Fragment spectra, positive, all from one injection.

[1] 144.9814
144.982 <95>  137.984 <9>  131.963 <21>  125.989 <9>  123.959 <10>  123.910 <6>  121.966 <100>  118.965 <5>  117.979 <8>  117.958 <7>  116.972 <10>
Reads as inorganic or metal-containing ion. Estimated probability 0.80. Retention time: 12.2 min.

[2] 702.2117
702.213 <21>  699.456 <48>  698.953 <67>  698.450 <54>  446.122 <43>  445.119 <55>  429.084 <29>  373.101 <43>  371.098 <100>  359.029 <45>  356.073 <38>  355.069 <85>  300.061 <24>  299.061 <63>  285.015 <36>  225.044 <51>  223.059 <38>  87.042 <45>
Reads as siloxane background ion. Estimated probability 0.95. Retention time: 12.2 min.

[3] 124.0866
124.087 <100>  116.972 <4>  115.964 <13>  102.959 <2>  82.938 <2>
Best ion formula, uncertain: C6H10N3+. A better scan would help confirm this. Retention time: 12.3 min.

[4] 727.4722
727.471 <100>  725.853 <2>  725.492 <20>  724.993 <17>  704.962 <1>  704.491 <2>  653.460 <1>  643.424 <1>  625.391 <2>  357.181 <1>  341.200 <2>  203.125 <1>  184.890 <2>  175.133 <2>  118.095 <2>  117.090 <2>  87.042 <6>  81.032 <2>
Best ion formula, uncertain: C38H73KO8P+. Another ion of the same compound would help confirm this. Retention time: 12.2 min.

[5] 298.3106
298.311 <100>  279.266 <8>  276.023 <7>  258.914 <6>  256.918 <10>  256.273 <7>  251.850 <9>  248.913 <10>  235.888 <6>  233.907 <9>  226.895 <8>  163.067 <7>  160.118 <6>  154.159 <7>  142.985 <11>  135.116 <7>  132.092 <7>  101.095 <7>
Best ion formula, uncertain: C19H40NO+. Retention time: 12.1 min.

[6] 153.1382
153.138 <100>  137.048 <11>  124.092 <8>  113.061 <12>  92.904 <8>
Best ion formula, uncertain: C9H17N2+. A better scan would help confirm this. Retention time: 12.1 min.

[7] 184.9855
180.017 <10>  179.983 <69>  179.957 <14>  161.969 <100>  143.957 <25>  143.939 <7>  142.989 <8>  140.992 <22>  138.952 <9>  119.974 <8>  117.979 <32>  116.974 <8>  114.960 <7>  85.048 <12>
Reads as inorganic or metal-containing ion. Estimated probability 0.80. Retention time: 11.9 min.

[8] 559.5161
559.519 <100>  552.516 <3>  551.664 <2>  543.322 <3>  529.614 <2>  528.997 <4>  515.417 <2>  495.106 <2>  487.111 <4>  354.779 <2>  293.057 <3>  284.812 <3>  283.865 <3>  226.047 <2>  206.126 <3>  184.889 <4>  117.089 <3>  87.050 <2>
Best ion formula, uncertain: C34H68N2NaO2+. Another ion of the same compound would help confirm this. Retention time: 11.9 min.

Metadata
Organism: Mus musculus
Instrument: maXis
Sample metadata: material: urine; treatment: saline, no Streptococcus
Project: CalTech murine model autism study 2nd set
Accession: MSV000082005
